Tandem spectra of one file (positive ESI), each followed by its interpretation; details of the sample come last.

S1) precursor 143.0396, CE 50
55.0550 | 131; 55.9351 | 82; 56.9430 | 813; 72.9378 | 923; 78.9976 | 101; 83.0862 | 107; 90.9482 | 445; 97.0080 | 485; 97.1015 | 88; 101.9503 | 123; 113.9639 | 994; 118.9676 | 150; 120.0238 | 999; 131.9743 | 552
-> No formula scored well. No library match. Retention 34 s.

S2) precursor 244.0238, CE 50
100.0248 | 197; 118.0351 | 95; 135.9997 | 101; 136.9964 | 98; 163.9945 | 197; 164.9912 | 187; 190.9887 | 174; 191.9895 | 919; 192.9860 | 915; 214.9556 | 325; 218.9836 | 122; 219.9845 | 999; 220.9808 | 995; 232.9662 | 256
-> Likely inorganic or metal-containing ion. This scan alone may not settle the call. Estimated probability 0.78. Retention 35 s.

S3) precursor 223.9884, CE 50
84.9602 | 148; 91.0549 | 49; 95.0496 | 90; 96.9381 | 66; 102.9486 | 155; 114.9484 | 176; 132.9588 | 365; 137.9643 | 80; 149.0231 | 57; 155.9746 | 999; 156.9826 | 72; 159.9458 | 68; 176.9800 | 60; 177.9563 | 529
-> Likely inorganic or metal-containing ion. Estimated probability 0.80. Retention 33 s.

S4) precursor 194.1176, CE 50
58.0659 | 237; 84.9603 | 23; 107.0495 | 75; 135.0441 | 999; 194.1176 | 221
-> Tentatively (4-carboxyphenyl)methyl-trimethylazanium, C[N+](C)(C)Cc1ccc(C(=O)O)cc1 (C11H16NO2, [M]+). Estimated probability 0.58. Retention 33 s.
Possible structures for C11H16NO2 [M]+ (probability): (4-carboxyphenyl)methyl-trimethylazanium, C[N+](C)(C)Cc1ccc(C(=O)O)cc1 (0.58) | (3-carboxyphenyl)methyl-trimethylazanium, C[N+](C)(C)Cc1cccc(C(=O)O)c1 (0.06) | other (0.36)
Peaks: m/z 58.0659 C3H8N+ (loss of C8H8O2) | m/z 107.0495 C7H7O+ (loss of C4H9NO) | m/z 135.0441 C8H7O2+ (loss of C3H9N) | m/z 194.1176 C11H16NO2+ (precursor)

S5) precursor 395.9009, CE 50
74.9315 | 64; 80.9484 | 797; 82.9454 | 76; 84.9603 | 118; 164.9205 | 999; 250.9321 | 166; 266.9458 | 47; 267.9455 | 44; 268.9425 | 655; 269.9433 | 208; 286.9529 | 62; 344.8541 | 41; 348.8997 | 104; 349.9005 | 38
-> Likely inorganic or metal-containing ion. Estimated probability 0.65. Retention 39 s.

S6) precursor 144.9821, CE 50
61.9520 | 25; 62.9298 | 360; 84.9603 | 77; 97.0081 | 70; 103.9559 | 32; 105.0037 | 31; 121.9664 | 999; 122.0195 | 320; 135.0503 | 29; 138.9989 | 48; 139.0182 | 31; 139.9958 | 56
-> Likely inorganic or metal-containing ion. Estimated probability 0.80. Retention 34 s.

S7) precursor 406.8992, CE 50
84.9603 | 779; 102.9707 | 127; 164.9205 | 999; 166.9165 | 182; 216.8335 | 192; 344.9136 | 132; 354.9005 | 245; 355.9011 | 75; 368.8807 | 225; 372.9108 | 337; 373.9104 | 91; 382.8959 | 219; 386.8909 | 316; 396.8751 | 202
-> Likely inorganic or metal-containing ion. Estimated probability 0.65. Retention 38 s.

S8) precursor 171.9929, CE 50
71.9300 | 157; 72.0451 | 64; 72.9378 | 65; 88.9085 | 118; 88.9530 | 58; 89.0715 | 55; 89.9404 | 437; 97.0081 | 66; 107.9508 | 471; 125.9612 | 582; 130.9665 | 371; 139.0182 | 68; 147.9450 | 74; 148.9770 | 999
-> Likely inorganic or metal-containing ion. Estimated probability 0.80. Retention 32 s.

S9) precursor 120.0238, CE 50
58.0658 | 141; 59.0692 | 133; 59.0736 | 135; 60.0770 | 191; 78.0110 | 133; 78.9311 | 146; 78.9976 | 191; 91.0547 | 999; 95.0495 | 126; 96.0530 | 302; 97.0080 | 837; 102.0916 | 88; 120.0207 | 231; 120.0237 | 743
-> No formula scored well. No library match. Retention 34 s.

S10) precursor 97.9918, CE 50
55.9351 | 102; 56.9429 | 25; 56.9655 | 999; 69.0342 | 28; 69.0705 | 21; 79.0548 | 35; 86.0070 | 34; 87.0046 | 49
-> Likely inorganic or metal-containing ion. Estimated probability 0.80. The spectrum may be mixed. Retention 34 s.

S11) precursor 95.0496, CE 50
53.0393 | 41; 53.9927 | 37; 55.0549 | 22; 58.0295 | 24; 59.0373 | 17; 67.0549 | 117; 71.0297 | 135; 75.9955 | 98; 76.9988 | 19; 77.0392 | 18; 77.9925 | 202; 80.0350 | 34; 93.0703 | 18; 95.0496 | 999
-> Neutral losses: CO to 67.0549, C2H2O to 53.0393. No formula scored well. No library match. Retention 33 s.

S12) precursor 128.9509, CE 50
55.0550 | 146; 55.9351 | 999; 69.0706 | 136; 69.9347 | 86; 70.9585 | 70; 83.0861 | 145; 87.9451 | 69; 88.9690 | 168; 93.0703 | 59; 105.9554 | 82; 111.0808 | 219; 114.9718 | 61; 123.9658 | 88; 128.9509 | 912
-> Reads as iron adduct ion (FeC2H3NO2+). Estimated probability 0.97. Retention 34 s.

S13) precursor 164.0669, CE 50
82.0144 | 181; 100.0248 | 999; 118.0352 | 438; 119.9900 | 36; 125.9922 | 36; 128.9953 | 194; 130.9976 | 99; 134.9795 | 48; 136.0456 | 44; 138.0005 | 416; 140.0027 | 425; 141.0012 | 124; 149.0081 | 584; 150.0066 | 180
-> Reads as magnesium adduct ion (MgC6H10N3O+). Estimated probability 0.82. Retention 35 s.

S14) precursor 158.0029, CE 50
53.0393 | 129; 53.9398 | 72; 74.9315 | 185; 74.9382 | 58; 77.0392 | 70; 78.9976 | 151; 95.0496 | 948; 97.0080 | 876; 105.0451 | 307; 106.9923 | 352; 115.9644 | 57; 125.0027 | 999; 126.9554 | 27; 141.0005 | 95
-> No formula scored well. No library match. Retention 34 s.

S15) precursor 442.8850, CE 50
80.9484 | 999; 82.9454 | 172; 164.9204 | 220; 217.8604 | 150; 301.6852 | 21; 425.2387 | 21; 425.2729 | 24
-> Likely inorganic or metal-containing ion. Estimated probability 0.65. Retention 39 s.

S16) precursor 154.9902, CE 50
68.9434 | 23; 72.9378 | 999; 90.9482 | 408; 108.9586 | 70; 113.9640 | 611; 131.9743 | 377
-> Likely inorganic or metal-containing ion. Estimated probability 0.80. Retention 32 s.

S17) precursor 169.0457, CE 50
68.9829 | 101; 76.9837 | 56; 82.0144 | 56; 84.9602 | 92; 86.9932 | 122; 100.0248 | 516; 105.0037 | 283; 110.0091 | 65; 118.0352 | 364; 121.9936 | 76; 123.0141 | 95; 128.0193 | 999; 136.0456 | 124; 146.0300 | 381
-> Reads as magnesium adduct ion (MgC5H9N2O3+). Estimated probability 0.85. Retention 40 s.

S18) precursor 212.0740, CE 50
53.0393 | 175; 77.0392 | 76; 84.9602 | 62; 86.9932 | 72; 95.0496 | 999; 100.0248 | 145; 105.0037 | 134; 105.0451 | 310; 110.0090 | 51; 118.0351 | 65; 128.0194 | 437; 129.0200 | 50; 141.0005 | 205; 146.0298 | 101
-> Ion formula probably C10H14NO2S+. Likely class: Benzene and substituted derivatives. Estimated probability 0.53. Retention 35 s.
Peaks: m/z 53.0393 C4H5+ (loss of C6H9NO2S) | m/z 77.0392 C6H5+ (loss of C4H9NO2S) | m/z 95.0496 C6H7O+ (loss of C4H7NOS) | m/z 141.0005 C6H5O2S+ (loss of C4H9N)

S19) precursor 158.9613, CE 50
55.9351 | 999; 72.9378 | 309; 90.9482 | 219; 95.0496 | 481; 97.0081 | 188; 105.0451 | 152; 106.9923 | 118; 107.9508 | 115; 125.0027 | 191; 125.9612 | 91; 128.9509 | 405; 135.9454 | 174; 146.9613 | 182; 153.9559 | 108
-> Reads as iron adduct ion (FeC3H5NO3+). Estimated probability 0.97. Retention 32 s.

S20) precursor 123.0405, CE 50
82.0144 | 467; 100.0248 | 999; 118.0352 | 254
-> Reads as magnesium adduct ion (MgC4H7N2O+). Estimated probability 0.89. Retention 31 s.

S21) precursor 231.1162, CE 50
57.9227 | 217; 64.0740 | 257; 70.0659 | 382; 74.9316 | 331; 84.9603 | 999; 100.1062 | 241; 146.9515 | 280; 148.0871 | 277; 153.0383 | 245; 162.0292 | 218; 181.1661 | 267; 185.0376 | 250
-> No formula scored well. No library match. Retention 33 s.

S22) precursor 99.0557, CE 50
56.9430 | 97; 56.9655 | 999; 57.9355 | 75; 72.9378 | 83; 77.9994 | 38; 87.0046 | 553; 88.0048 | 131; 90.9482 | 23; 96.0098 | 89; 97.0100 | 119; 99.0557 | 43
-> Ion formula probably C4H7N2O+. The call may need more than this one scan. Some main peaks are unassigned, so the spectrum may be mixed. The spectrum may be mixed. Retention 31 s.

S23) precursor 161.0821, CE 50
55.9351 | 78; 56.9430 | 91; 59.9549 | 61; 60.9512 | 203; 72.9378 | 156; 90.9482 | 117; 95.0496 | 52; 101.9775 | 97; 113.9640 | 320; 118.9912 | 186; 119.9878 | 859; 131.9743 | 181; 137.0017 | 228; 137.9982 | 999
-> The ion is C8H9N4+. This ion alone may not settle the call. Some main peaks are unassigned, so the spectrum may be mixed. Retention 31 s.

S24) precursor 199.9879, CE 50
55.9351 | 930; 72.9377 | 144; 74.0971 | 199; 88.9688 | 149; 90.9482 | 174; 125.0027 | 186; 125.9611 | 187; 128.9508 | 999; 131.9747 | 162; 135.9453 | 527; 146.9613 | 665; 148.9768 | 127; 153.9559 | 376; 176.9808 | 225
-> Likely inorganic or metal-containing ion. Estimated probability 0.80. Retention 33 s.

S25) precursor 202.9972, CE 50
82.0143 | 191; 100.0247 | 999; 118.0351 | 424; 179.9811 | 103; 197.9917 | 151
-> Reads as magnesium adduct ion (MgC4H7N2O4S+). Estimated probability 0.50. Retention 35 s.

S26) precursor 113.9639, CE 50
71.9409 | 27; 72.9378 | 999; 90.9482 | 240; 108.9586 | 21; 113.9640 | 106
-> Likely inorganic or metal-containing ion. Estimated probability 0.80. Retention 32 s.

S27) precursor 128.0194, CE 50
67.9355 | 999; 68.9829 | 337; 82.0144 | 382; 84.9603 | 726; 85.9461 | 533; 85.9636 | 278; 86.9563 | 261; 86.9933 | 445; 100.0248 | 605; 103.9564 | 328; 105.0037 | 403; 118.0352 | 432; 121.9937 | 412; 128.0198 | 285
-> Reads as magnesium adduct ion (MgC3H6NO3+). This scan alone may not settle the call. Estimated probability 0.79. Retention 31 s.

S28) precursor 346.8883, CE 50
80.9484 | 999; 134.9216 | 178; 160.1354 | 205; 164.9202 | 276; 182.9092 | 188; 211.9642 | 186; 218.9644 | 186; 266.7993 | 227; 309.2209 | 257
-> Likely inorganic or metal-containing ion. Estimated probability 0.65. The spectrum may be mixed. Retention 40 s.

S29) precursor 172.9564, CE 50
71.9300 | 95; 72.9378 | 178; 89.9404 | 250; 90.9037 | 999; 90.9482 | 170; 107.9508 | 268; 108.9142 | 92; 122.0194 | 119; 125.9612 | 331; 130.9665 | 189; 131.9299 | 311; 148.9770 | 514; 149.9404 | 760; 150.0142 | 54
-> Likely inorganic or metal-containing ion. Estimated probability 0.80. Retention 34 s.

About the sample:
Instrument: Thermo Q Exactive HF hybrid Orbitrap
Run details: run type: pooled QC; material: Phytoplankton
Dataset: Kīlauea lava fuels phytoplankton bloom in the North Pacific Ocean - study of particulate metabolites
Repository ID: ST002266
